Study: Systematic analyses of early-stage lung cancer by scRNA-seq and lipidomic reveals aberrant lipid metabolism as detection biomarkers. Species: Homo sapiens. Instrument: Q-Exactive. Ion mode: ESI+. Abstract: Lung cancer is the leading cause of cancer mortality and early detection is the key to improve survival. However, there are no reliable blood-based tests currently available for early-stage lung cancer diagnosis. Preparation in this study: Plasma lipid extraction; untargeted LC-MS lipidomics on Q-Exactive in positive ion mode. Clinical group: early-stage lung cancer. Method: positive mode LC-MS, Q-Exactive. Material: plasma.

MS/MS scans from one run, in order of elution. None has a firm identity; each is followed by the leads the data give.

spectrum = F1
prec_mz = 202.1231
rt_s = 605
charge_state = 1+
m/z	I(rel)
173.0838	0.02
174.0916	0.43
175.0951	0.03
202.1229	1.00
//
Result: Tentatively 6-ethoxy-2,4-dimethylquinoline, CCOc1ccc2nc(C)cc(C)c2c1 (C13H15NO, [M+H]+). Class: Quinolines and derivatives. (p = 0.67).
Structure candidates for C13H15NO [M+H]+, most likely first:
  6-ethoxy-2,4-dimethylquinoline, CCOc1ccc2nc(C)cc(C)c2c1: 67%
  not listed: 33%
Assigned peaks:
  202.1229: C13H16NO+ precursor
  174.0916: C11H12NO+ (C2H4 lost)

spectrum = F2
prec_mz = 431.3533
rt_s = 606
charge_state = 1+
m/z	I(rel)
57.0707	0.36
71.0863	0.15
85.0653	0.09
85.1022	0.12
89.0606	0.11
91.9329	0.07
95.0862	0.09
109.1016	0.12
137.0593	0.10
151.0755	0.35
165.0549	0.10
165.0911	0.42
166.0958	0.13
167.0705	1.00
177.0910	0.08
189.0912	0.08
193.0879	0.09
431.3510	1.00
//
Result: Tentative composition C28H47O3+. (p = 0.78).
Structure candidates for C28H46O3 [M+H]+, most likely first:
  CC(=CCC1=C(O)C(C)=C(C)C(=O)C1=O)CCCC(C)CCCC(C)CCCC(C)C: 9%
  CC1=C(C)C2=C(CCC(C)(CCCC(C)CCCC(C)CCCC(C)C)O2)C(=O)C1=O: 7%
  COC1=C(CC=C(C)CCCC(C)CCCC(C)CCCC(C)C)C(=O)C(C)=CC1=O: 4%
  Cc1c(O)cc2c(c1C)OC(C)(CCCC(C)CCCC(C)CCCC(C)C)CC2=O: 3%
  not listed: 77%
Assigned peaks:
  431.3510: C28H47O3+ precursor
  193.0879: C11H13O3+
  189.0912: C12H13O2+
  177.0910: C11H13O2+
  167.0705: C9H11O3+
  165.0911: C10H13O2+
  165.0549: C9H9O3+
  151.0755: C9H11O2+
  137.0593: C8H9O2+
  109.1016: C8H13+
  95.0862: C7H11+
  85.1022: C6H13+
  85.0653: C5H9O+
  71.0863: C5H11+
  57.0707: C4H9+

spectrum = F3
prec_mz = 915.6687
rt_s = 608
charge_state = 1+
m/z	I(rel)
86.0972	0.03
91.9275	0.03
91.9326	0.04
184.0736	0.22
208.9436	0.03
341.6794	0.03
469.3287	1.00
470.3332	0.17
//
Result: Tentative composition C56H92NaO8+. (p = 0.56).
Assigned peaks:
  469.3287: C28H46NaO4+
  184.0736: C9H12O4+•

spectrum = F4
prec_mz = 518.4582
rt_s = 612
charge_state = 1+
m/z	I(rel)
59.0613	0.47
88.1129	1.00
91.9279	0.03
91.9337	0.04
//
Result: Fragments with one fitting formula: 88.1129 C5H14N+, 59.0613 C2H7N2+. Formula: undetermined. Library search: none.

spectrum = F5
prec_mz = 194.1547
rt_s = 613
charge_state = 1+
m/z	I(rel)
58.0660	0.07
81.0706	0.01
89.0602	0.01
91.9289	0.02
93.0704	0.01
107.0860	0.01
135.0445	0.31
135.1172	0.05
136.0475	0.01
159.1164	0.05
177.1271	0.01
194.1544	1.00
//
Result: C12H20NO+; most likely C12H19NO as [M+H]+. No structure assigned.

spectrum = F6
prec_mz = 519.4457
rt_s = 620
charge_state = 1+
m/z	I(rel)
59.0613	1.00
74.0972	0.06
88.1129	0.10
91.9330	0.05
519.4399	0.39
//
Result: Fragments with one fitting formula: 88.1129 C5H14N+, 74.0972 C4H12N+, 59.0613 C2H7N2+. Formula: undetermined. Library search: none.

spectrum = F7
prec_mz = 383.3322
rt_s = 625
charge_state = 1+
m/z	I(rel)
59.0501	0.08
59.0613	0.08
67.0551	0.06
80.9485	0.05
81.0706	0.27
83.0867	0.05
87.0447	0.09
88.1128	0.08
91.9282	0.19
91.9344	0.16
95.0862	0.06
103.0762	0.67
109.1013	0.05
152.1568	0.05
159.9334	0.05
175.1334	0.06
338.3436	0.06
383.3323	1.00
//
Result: Tentative composition C27H43O+. The call may need more than this one scan.

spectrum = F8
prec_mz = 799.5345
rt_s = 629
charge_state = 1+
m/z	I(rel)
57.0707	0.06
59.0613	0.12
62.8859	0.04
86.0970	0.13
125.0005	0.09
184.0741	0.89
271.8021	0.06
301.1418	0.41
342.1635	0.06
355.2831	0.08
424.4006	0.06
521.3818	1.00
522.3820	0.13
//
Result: Fragments with one fitting formula: 86.0970 C5H12N+, 59.0613 C2H7N2+, 57.0707 C4H9+. Formula: undetermined. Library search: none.

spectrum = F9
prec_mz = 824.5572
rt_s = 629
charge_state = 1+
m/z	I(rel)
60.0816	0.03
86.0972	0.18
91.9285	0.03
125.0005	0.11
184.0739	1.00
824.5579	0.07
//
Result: Likely the lipid PC 36:2 (C44H84NO8P, [M+K]+). Another ion of the same compound would help confirm this. (p = 0.80).
Assigned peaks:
  824.5579: C44H84KNO8P+ precursor
  86.0972: C5H12N+

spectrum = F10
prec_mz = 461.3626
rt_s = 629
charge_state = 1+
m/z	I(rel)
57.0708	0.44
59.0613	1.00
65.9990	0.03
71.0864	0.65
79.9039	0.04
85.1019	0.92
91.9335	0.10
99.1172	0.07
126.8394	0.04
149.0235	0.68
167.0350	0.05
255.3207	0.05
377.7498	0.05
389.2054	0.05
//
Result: Ion formula C29H49O4+; adduct and structure open. Class: Benzene and substituted derivatives. (p = 1.00).
Assigned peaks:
  167.0350: C8H7O4+
  149.0235: C8H5O3+
  99.1172: C7H15+
  85.1019: C6H13+
  71.0864: C5H11+
  57.0708: C4H9+

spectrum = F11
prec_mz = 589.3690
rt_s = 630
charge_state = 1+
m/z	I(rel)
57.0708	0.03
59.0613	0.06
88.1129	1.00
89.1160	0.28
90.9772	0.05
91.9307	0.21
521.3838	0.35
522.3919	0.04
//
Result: Fragments with one fitting formula: 88.1129 C5H14N+, 59.0613 C2H7N2+. Formula: undetermined. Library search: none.

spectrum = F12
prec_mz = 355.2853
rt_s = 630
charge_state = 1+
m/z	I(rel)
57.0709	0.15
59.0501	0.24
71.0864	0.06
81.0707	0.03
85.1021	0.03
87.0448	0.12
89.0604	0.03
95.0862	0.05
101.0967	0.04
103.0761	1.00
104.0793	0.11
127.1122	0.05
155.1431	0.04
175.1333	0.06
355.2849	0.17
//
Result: Ion formula C21H39O4+; adduct and structure open. This scan alone may not settle the call. (p = 0.96).
Assigned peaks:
  355.2849: C21H39O4+ precursor
  175.1333: C9H19O3+ (C12H20O lost)
  127.1122: C8H15O+
  103.0761: C5H11O2+
  95.0862: C7H11+
  87.0448: C4H7O2+
  71.0864: C5H11+
  59.0501: C3H7O+
  57.0709: C4H9+

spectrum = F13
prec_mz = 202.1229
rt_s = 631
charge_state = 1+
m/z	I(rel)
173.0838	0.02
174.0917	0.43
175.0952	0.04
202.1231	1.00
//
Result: Tentatively 6-ethoxy-2,4-dimethylquinoline, CCOc1ccc2nc(C)cc(C)c2c1 (C13H15NO, [M+H]+). Class: Quinolines and derivatives. (p = 0.67).
Structure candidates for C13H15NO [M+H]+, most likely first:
  6-ethoxy-2,4-dimethylquinoline, CCOc1ccc2nc(C)cc(C)c2c1: 67%
  not listed: 33%
Assigned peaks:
  202.1231: C13H16NO+ precursor
  174.0917: C11H12NO+ (C2H4 lost)

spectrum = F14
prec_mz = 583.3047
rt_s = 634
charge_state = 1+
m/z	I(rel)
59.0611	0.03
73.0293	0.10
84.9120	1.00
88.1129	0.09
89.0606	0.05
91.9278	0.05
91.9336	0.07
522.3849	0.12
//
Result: Fragments with one fitting formula: 88.1129 C5H14N+, 73.0293 C3H5O2+. Formula: undetermined. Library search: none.

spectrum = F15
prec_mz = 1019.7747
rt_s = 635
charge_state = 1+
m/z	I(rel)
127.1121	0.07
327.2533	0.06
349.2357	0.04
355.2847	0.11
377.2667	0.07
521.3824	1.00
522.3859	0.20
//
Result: Ion formula C58H108NaO12+; adduct and structure open. Some main peaks are unassigned, so the spectrum may be mixed.

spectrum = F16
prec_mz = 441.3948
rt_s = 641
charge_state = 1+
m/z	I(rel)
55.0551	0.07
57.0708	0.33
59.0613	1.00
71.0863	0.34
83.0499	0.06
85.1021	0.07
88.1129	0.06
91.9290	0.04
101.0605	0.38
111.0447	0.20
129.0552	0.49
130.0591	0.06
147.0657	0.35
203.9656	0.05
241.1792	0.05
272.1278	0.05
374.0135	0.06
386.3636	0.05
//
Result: C27H53O4+; most likely C27H52O4 as [M+H]+. No structure assigned. Class: Fatty Acyls. (p = 0.89).
Structure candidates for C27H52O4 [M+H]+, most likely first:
  CCCCCCCCCCCCCOC(=O)CCCCC(=O)OCCCCCCCC (in silico): 14%
  not listed: 86%
Assigned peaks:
  147.0657: C6H11O4+
  129.0552: C6H9O3+
  111.0447: C6H7O2+
  101.0605: C5H9O2+
  85.1021: C6H13+
  83.0499: C5H7O+
  71.0863: C5H11+
  57.0708: C4H9+
  55.0551: C4H7+

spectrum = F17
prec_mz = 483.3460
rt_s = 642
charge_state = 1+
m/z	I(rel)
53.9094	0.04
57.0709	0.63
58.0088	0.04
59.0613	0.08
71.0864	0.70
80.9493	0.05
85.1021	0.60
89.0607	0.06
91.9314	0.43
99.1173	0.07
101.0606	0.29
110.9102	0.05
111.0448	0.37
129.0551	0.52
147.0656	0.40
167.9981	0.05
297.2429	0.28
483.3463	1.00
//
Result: [M+Na]+ of C29H48O4; a weak lead is 2-O-(8-methylnonyl) 1-O-undecyl benzene-1,2-dicarboxylate, CCCCCCCCCCCOC(=O)c1ccccc1C(=O)OCCCCCCCC(C)C or something close to it. Another ion of the same compound would help confirm this. (p = 0.51).
Assigned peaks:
  483.3463: C29H48NaO4+ precursor
  147.0656: C6H11O4+
  129.0551: C6H9O3+
  111.0448: C6H7O2+
  101.0606: C5H9O2+
  99.1173: C7H15+
  85.1021: C6H13+
  71.0864: C5H11+
  57.0709: C4H9+

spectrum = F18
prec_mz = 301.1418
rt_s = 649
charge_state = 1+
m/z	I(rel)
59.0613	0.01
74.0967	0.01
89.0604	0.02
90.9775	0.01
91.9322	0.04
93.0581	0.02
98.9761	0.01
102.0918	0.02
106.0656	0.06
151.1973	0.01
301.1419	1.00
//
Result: Fragments with one fitting formula: 106.0656 C7H8N+, 89.0604 C4H9O2+, 74.0967 C4H12N+, 59.0613 C2H7N2+. Often a marker: 89.0604 (polyethylene glycol unit); isomers are possible. Formula: undetermined. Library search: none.

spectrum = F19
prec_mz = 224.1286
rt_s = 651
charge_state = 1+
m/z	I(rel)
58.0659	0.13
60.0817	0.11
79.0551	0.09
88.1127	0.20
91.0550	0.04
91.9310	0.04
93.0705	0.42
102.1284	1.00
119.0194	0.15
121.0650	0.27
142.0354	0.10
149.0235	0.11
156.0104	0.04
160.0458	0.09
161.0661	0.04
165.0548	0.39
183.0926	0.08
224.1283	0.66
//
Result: Ion formula C12H18NO3+; adduct and structure open. (p = 1.00).
Assigned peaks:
  224.1283: C12H18NO3+ precursor
  165.0548: C9H9O3+ (C3H9N lost)
  121.0650: C8H9O+ (C4H9NO2 lost)
  93.0705: C7H9+ (C5H9NO3 lost)
  91.0550: C7H7+ (C5H11NO3 lost)
  88.1127: C5H14N+ (C7H4O3 lost)
  79.0551: C6H7+ (C6H11NO3 lost)
  60.0817: C3H10N+ (C9H8O3 lost)
  58.0659: C3H8N+ (C9H10O3 lost)

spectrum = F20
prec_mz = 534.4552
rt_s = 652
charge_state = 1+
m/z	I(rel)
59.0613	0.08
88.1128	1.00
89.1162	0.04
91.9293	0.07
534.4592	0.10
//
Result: Fragments with one fitting formula: 88.1128 C5H14N+, 59.0613 C2H7N2+. Formula: undetermined. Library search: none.

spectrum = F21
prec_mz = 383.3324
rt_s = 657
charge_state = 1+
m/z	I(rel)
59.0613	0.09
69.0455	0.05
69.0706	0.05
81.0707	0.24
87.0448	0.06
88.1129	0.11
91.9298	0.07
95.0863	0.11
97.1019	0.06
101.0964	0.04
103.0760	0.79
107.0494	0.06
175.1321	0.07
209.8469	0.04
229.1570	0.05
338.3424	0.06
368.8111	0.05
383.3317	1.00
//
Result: Tentative composition C27H43O+. This scan alone may not settle the call.

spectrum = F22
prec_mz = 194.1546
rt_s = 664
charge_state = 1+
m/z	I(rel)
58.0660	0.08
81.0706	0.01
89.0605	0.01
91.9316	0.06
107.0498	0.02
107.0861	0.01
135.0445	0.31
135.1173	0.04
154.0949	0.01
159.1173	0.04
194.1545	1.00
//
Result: C12H20NO+; most likely C12H19NO as [M+H]+. No structure assigned.

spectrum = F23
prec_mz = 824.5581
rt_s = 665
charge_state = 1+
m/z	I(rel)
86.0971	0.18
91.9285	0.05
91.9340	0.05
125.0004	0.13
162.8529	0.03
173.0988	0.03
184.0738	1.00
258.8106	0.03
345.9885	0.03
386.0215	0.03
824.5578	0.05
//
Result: Likely the lipid PC 36:2 (C44H84NO8P, [M+K]+). Another ion of the same compound would help confirm this. (p = 0.79).
Assigned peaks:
  824.5578: C44H84KNO8P+ precursor
  86.0971: C5H12N+

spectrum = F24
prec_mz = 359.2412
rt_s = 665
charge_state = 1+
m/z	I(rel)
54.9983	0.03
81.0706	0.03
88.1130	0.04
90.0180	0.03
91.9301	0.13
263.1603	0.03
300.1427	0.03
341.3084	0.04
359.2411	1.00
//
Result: Ion formula C17H36NaO6+; adduct and structure open. Another ion of the same compound would help confirm this.

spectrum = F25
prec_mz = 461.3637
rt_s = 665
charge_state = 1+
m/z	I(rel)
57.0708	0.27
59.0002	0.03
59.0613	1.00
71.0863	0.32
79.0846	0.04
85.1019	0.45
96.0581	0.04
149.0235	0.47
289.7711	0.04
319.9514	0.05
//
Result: C29H49O4+; most likely C29H48O4 as [M+H]+. No structure assigned. Class: Benzene and substituted derivatives. (p = 0.86).
Structure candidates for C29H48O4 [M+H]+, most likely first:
  CC(C)CCCCCCCCOC(=O)c1ccccc1C(=O)OCCCCCCCC(C)C: 10%
  1-O-decyl 2-O-undecyl benzene-1,2-dicarboxylate, CCCCCCCCCCCOC(=O)c1ccccc1C(=O)OCCCCCCCCCC: 8%
  CC(C)CCCCCCCCCCOC(=O)c1ccccc1C(=O)OCCCCCC(C)C: 5%
  1-O-decyl 2-O-(9-methyldecyl) benzene-1,2-dicarboxylate, CCCCCCCCCCOC(=O)c1ccccc1C(=O)OCCCCCCCCC(C)C: 4%
  2-O-(8-methylnonyl) 1-O-undecyl benzene-1,2-dicarboxylate, CCCCCCCCCCCOC(=O)c1ccccc1C(=O)OCCCCCCCC(C)C: 3%
  not listed: 70%
Assigned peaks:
  149.0235: C8H5O3+
  85.1019: C6H13+
  71.0863: C5H11+
  57.0708: C4H9+
